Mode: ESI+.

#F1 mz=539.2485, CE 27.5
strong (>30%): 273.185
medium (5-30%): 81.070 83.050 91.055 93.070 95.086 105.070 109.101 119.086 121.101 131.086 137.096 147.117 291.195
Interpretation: Ion formula probably C27H39O11+.
Fragment ions: m/z 291.195 C18H27O3+ | m/z 273.185 C18H25O2+ | m/z 147.117 C11H15+ | m/z 137.096 C9H13O+ | m/z 131.086 C10H11+ | m/z 121.101 C9H13+ | m/z 119.086 C9H11+ | m/z 109.101 C8H13+ | m/z 105.070 C8H9+ | m/z 95.086 C7H11+ | m/z 93.070 C7H9+ | m/z 91.055 C7H7+ | m/z 83.050 C5H7O+ | m/z 81.070 C6H9+

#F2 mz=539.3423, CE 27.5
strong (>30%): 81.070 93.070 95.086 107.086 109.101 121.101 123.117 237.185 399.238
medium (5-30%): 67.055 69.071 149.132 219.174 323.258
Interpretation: By mass alone: 149.132 C11H17+, 123.117 C9H15+, 121.101 C9H13+, 109.101 C8H13+, 107.086 C8H11+, 95.086 C7H11+, 93.070 C7H9+, 81.070 C6H9+.

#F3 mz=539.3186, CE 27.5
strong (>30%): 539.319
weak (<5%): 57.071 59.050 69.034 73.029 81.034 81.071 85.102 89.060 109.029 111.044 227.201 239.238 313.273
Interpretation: By mass alone: 111.044 C6H7O2+, 109.029 C6H5O2+.

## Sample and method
Species named by the depositors: Passiflora edulis
Mass spectrometer: Q Exactive
Dataset: Reference metabolome of Passiflora edulis, several tissues, redundant spectra removed
